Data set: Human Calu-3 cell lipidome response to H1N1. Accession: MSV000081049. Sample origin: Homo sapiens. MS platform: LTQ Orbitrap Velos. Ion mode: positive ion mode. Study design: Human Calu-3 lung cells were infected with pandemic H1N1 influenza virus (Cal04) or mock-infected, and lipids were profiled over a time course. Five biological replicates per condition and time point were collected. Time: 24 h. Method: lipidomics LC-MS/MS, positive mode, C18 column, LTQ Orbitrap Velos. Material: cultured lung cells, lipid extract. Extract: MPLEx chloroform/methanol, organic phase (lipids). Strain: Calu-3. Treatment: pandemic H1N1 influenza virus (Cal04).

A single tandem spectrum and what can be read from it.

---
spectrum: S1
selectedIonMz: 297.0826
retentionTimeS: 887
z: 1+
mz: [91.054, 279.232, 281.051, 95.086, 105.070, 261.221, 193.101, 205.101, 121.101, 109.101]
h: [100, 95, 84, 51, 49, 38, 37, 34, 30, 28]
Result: Low-mass fragments fit 95.086 C7H11+, 91.054 C7H7+. Commonly read as 91.054 (benzyl or tropylium), though other structures fit.
